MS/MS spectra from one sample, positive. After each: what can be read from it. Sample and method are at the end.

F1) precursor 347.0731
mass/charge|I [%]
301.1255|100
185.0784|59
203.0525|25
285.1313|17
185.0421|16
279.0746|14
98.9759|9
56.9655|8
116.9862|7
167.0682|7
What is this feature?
Tentative composition C15H16NaO8+. It comes off at 6.7 min.

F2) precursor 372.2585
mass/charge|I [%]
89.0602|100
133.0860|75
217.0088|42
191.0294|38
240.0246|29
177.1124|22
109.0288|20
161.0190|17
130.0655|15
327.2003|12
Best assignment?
By mass alone: 130.0655 C9H8N+, 109.0288 C6H5O2+, 89.0602 C4H9O2+. It comes off at 7.0 min.

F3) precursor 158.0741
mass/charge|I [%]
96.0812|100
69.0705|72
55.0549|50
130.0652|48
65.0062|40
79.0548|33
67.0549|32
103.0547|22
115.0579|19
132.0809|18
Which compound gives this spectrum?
Tentative composition C6H12N3S+. It comes off at 7.0 min.
Peaks: 55.0549 C4H7+ loss of C2H5N3S; 67.0549 C5H7+ loss of CH5N3S; 69.0705 C5H9+ loss of CH3N3S; 96.0812 C6H10N+ loss of H2N2S

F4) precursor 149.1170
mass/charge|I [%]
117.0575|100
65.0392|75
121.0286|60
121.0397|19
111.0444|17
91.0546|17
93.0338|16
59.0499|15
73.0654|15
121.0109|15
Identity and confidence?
Tentative composition C7H17O3+. It comes off at 7.1 min.

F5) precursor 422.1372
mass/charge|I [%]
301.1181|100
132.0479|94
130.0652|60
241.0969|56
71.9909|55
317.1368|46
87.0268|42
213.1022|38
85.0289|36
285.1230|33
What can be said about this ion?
C19H24N3O6S+; most likely C19H23N3O6S as [M+H]+. No structure assigned. It comes off at 7.2 min.
Peaks: 71.9909 C2H2NS+; 85.0289 C4H5O2+; 87.0268 C4H7S+; 130.0652 C9H8N+; 132.0479 C5H10NOS+; 213.1022 C13H13N2O+; 241.0969 C14H13N2O2+ loss of C5H11NO4S; 301.1181 C16H17N2O4+ loss of C3H7NO2S; 317.1368 C16H19N3O4+•

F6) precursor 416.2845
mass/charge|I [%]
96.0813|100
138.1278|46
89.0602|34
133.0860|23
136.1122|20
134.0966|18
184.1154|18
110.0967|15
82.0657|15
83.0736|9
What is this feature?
By mass alone: 138.1278 C9H16N+, 136.1122 C9H14N+, 134.0966 C9H12N+, 110.0967 C7H12N+, 96.0813 C6H10N+, 89.0602 C4H9O2+, 82.0657 C5H8N+. It comes off at 7.2 min.

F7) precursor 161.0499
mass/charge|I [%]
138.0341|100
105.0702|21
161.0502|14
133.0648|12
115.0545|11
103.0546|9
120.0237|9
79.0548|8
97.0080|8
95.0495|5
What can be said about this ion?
By mass alone: 79.0548 C6H7+. It comes off at 7.4 min.

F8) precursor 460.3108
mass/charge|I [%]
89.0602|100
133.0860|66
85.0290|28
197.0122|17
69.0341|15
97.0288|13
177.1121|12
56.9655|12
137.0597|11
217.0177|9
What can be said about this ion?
C20H46NO10+; most likely C20H42O10 as [M+NH4]+. No structure assigned. Likely class: Organooxygen compounds. This scan alone may not settle the call. It comes off at 7.5 min.
Candidates for C20H42O10 [M+NH4]+, with the chance of each: OCCOCCOCCOCCOCCCCOCCOCCOCCOCCO: 0.39; PEG-10EO, CCOCCOCCOCCOCCOCCOCCOCCOCCOCCO: 0.06; something else: 0.55
Peaks: 69.0341 C4H5O+; 85.0290 C4H5O2+; 89.0602 C4H9O2+; 97.0288 C5H5O2+; 133.0860 C6H13O3+; 137.0597 C8H9O2+; 177.1121 C8H17O4+

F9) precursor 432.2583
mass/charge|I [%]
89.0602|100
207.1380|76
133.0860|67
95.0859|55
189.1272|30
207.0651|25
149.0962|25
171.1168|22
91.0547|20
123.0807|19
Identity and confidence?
C21H38NO8+; most likely C21H34O8 as [M+NH4]+. No structure assigned. It comes off at 7.5 min.
Peaks: 89.0602 C4H9O2+; 91.0547 C7H7+; 95.0859 C7H11+; 123.0807 C8H11O+; 133.0860 C6H13O3+; 149.0962 C10H13O+; 171.1168 C13H15+; 189.1272 C13H17O+; 207.0651 C11H11O4+; 207.1380 C13H19O2+

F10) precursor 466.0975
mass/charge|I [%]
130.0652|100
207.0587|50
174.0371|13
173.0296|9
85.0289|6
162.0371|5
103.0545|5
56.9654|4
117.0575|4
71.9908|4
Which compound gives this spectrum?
By mass alone: 130.0652 C9H8N+, 85.0289 C4H5O2+. It comes off at 7.5 min.

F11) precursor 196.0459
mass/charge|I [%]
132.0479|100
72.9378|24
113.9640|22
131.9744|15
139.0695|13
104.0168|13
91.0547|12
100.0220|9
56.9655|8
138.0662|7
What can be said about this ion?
C6H14NO2S2+; most likely C6H13NO2S2 as [M+H]+. No structure assigned. It comes off at 7.7 min.
Peaks: 100.0220 C4H6NS+ loss of C2H8O2S; 104.0168 C3H6NOS+ loss of C3H8OS; 132.0479 C5H10NOS+ loss of CH4OS

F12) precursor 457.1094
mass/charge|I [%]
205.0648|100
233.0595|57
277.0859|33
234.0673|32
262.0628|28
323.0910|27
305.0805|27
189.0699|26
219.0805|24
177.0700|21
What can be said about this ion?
Candidate ion formulas, none certain: C21H22NaO10+, score 0.65. The first would be C21H22O10 as [M+Na]+. Assuming C21H22NaO10+: fragment formulas: 277.0859 C18H13O3+, 233.0595 C16H9O2+, 219.0805 C16H11O+, 205.0648 C15H9O+, 189.0699 C15H9+, 177.0700 C14H9+. It comes off at 8.6 min.

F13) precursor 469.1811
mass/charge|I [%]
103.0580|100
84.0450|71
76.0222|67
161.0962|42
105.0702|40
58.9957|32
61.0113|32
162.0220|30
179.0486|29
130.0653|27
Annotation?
By mass alone: 130.0653 C9H8N+, 105.0702 C8H9+, 84.0450 C4H6NO+. Candidate ion formulas, none certain: C22H33N2O5S2+, score 0.38. It comes off at 8.6 min.

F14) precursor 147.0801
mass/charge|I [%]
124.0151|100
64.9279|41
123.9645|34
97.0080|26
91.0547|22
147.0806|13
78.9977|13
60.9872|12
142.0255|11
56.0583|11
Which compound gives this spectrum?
The ion is C10H11O+. Possibly formed in the source. Some main peaks are unassigned, so the spectrum may be mixed. It comes off at 8.6 min.

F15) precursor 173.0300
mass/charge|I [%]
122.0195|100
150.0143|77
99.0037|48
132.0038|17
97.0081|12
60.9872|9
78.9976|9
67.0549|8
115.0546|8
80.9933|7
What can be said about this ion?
Unassigned. It comes off at 8.6 min.

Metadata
Species: Arabidopsis thaliana
Instrument: Q Exactive
Setting: ambient light
Material: leaves
Time: 1 h after wounding
Treatment: wounding
Genotype: sulfotransferase 2a mutant
Method: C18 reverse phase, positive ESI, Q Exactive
Extract: methanol-water (1:1)
Study: Athaliana WT mutant 0-6h positive mode
MassIVE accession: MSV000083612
